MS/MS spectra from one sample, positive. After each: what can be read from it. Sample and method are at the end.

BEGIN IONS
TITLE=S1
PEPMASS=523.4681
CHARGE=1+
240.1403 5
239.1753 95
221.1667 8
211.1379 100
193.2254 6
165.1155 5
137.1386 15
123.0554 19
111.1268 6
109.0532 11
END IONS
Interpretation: Tentative composition C33H63O4+. This scan alone may not settle the call. RT = 4065 s

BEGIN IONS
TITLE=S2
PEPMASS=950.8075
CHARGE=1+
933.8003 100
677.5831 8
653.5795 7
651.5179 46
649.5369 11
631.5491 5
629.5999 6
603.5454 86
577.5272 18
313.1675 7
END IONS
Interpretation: Tentative composition C61H108NO6+. (p = 0.53). RT = 4067 s.
Peaks: 577.5272 C41H69O+; 603.5454 C43H71O+; 649.5369 C40H73O6+; 653.5795 C44H77O3+; 677.5831 C46H77O3+

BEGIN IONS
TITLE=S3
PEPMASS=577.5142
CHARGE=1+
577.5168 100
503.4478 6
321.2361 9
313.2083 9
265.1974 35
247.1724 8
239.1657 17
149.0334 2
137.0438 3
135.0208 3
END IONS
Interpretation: The ion is C37H69O4+. This scan alone may not settle the call. RT = 4070 s

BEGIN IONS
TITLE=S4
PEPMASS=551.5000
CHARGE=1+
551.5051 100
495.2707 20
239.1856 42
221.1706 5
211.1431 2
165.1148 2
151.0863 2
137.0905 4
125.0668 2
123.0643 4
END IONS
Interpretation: The ion is C35H67O4+. This scan alone may not settle the call. RT = 4077 s

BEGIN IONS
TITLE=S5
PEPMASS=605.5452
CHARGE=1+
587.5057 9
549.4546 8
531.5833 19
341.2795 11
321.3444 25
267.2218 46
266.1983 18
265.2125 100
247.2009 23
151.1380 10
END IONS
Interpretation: The ion is C39H73O4+. This scan alone may not settle the call. RT = 4080 s

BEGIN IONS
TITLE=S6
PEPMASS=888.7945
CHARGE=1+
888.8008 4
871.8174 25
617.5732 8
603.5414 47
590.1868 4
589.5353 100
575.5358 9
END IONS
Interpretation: Tentative composition C56H106NO6+. (p = 0.83). RT = 4083 s.
Peaks: 575.5358 C38H71O3+; 589.5353 C35H73O6+; 617.5732 C37H77O6+; 888.8008 C56H106NO6+ (precursor)

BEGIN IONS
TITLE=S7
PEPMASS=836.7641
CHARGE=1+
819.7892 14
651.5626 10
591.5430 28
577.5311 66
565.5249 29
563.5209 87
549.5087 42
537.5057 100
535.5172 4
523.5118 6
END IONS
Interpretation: Tentative composition C52H102NO6+. This scan alone may not settle the call. (p = 0.73). RT = 4087 s.
Peaks: 523.5118 C34H67O3+

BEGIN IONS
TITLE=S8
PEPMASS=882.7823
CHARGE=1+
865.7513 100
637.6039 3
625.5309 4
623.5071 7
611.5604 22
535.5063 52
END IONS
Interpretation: Tentative composition C57H104NO5+. This scan alone may not settle the call. RT = 4089 s

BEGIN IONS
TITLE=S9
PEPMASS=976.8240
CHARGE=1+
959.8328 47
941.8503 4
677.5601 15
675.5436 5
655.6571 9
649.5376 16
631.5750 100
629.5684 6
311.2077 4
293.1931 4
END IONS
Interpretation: Tentative composition C63H110NO6+. (p = 0.78). RT = 4097 s.
Peaks: 631.5750 C45H75O+; 649.5376 C40H73O6+; 655.6571 C42H87O4+

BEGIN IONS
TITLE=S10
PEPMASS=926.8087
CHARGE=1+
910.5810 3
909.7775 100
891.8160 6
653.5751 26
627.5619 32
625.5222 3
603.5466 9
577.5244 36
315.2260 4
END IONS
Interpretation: Tentative composition C59H108NO6+. This scan alone may not settle the call. RT = 4099 s

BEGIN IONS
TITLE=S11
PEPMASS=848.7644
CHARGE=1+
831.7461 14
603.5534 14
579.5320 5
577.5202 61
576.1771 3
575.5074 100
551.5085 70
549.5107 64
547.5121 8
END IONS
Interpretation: The ion is C53H102NO6+. This scan alone may not settle the call. (p = 0.98). RT = 4099 s.
Peaks: 547.5121 C36H67O3+; 577.5202 C37H69O4+; 579.5320 C37H71O4+; 603.5534 C36H75O6+; 831.7461 C53H99O6+ (NH3 lost)

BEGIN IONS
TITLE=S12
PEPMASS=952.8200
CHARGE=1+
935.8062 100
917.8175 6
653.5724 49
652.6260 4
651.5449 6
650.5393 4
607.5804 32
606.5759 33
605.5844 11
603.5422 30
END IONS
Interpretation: Tentative composition C61H110NO6+. This scan alone may not settle the call. (p = 0.84). RT = 4100 s.
Peaks: 605.5844 C40H77O3+; 606.5759 C39H76NO3+; 607.5804 C43H75O+; 653.5724 C40H77O6+; 935.8062 C61H107O6+ (NH3 lost)

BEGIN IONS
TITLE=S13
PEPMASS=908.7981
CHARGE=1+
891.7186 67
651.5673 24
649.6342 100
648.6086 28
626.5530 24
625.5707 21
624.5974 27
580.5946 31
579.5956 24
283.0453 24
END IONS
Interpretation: Tentative composition C59H106NO5+. This scan alone may not settle the call. (p = 0.69). RT = 4107 s.
Peaks: 580.5946 C38H78NO2+; 625.5707 C39H77O5+; 626.5530 C41H72NO3+; 648.6086 C45H78NO+; 651.5673 C44H75O3+

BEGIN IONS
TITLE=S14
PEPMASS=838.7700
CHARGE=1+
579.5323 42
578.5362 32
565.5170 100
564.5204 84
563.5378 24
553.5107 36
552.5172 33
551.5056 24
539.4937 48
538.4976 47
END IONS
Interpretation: Tentative composition C52H102NO6+. What was isolated is the M+2 isotope of that ion. (p = 0.74). RT = 4108 s

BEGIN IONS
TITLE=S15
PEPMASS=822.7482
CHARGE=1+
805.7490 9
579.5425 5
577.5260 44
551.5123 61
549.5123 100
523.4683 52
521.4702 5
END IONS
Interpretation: The ion is C51H100NO6+. This scan alone may not settle the call. (p = 0.92). RT = 4115 s.
Peaks: 523.4683 C33H63O4+

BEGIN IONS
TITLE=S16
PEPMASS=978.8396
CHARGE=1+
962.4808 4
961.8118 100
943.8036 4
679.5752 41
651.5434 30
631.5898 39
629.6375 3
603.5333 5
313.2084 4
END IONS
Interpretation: Tentative composition C63H112NO6+. (p = 0.63). RT = 4117 s.
Peaks: 603.5333 C39H71O4+; 631.5898 C38H79O6+; 943.8036 C63H107O5+ (H2O + NH3 lost); 961.8118 C63H109O6+ (NH3 lost)

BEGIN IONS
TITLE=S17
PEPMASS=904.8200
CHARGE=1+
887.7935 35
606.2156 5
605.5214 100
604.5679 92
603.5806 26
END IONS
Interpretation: Tentative composition C57H108NO6+. What was isolated is the M+2 isotope of that ion. (p = 0.83). RT = 4118 s

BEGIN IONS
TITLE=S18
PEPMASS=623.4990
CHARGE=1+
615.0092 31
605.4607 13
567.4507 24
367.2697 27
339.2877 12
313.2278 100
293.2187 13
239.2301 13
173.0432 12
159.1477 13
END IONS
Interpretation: The ion is C41H67O4+. This scan alone may not settle the call. Some main peaks are unassigned, so the spectrum may be mixed. RT = 4127 s

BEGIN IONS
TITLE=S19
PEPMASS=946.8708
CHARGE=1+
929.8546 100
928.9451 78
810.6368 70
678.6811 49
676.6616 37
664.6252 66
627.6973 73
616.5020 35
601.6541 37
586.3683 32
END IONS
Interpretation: Tentative composition C60H116NO6+. RT = 4134 s

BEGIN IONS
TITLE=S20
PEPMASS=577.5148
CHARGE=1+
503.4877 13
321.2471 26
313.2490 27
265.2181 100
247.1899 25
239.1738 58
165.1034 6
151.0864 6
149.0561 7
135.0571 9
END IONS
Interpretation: Tentative composition C37H69O4+. This scan alone may not settle the call. (p = 0.85). RT = 4136 s.
Peaks: 247.1899 C13H27O4+; 265.2181 C17H29O2+; 313.2490 C22H33O+

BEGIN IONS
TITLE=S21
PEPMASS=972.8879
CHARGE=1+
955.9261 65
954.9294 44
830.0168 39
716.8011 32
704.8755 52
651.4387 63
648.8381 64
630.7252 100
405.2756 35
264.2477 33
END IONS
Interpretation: Tentative composition C62H118NO6+. RT = 4141 s

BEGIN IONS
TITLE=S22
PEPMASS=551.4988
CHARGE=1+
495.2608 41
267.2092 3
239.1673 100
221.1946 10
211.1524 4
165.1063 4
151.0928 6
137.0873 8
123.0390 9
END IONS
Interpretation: The ion is C35H67O4+. This scan alone may not settle the call. RT = 4145 s

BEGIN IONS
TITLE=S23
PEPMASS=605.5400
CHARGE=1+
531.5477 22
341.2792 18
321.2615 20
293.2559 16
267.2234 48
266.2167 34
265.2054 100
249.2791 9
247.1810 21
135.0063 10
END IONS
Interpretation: The ion is C39H73O4+. This scan alone may not settle the call. RT = 4148 s

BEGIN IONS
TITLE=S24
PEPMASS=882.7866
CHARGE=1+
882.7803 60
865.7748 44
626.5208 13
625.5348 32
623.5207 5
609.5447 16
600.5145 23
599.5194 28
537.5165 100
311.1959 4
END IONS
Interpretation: Tentative composition C57H104NO5+. (p = 0.74). RT = 4152 s.
Peaks: 311.1959 C21H27O2+; 537.5165 C35H69O3+; 609.5447 C38H73O5+; 882.7803 C57H104NO5+ (precursor)

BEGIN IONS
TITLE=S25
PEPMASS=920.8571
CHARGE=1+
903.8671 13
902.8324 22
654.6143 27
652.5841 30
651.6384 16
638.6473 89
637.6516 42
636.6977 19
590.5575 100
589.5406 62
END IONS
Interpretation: Tentative composition C58H114NO6+. Likely class: Glycerolipids. (p = 0.81). RT = 4155 s.
Peaks: 589.5406 C35H73O6+; 636.6977 C43H90NO+; 637.6516 C42H85O3+; 638.6473 C41H84NO3+; 652.5841 C40H78NO5+

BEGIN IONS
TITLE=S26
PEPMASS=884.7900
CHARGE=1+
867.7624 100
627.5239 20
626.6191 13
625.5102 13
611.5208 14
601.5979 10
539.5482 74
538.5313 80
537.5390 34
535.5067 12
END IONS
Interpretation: Tentative composition C57H104NO5+. What was isolated is the M+2 isotope of that ion. (p = 0.66). RT = 4156 s

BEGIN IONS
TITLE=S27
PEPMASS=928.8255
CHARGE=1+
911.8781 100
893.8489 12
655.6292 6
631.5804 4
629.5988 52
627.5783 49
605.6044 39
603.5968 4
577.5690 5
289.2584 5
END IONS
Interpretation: Tentative composition C59H110NO6+. (p = 0.80). RT = 4166 s.
Peaks: 577.5690 C42H73+; 605.6044 C44H77+; 629.5988 C39H81O5+; 631.5804 C38H79O6+; 655.6292 C45H83O2+

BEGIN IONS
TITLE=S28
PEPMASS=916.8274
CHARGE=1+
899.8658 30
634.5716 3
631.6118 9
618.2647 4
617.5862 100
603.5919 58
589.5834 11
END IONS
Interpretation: Tentative composition C58H110NO6+. (p = 0.64). RT = 4167 s.
Peaks: 589.5834 C40H77O2+; 617.5862 C41H77O3+

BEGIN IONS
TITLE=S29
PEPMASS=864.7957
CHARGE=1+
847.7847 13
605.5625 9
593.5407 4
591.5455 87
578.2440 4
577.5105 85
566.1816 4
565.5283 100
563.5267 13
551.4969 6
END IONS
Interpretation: The ion is C54H106NO6+. This scan alone may not settle the call. RT = 4170 s

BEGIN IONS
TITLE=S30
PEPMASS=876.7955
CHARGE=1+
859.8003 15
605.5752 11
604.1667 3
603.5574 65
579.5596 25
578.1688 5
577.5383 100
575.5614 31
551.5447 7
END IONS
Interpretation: Tentative composition C55H106NO6+. (p = 0.66). RT = 4172 s.
Peaks: 603.5574 C36H75O6+

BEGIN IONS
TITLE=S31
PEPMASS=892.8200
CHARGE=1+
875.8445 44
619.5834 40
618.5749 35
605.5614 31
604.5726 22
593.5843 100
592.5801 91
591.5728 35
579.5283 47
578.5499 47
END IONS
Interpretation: Tentative composition C56H110NO6+. This scan alone may not settle the call. (p = 0.68). RT = 4175 s.
Peaks: 578.5499 C37H72NO3+; 579.5283 C37H71O4+; 591.5728 C39H75O3+; 593.5843 C39H77O3+; 618.5749 C40H76NO3+

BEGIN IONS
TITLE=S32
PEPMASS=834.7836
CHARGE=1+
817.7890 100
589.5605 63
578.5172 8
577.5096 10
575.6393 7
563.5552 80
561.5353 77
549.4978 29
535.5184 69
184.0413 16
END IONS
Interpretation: Tentative composition C53H104NO5+. This scan alone may not settle the call. RT = 4179 s

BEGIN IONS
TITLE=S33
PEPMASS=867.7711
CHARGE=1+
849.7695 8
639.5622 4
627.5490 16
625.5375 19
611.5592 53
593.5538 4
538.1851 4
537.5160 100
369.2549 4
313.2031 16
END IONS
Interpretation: Tentative composition C57H103O5+. This scan alone may not settle the call. (p = 0.78). RT = 4180 s.
Peaks: 313.2031 C17H29O5+; 537.5160 C35H69O3+; 611.5592 C38H75O5+; 849.7695 C57H101O4+ (H2O lost)

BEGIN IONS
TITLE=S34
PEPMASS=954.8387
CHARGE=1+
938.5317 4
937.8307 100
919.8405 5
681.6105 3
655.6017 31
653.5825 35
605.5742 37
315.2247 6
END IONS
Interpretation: Tentative composition C61H110NO6+. What was isolated is the M+2 isotope of that ion. (p = 0.65). RT = 4185 s

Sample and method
Source: Homo sapiens
Mass spectrometer: LTQ Orbitrap Velos
Preparation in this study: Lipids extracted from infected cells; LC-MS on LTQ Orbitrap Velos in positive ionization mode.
Run details: method: lipidomics, positive ionization, LTQ Orbitrap Velos; treatment: icSARS-CoV delta ORF6 mutant infection; strain: 2B4; dose: MOI 5; time: 72 h post-infection; material: cells
Study: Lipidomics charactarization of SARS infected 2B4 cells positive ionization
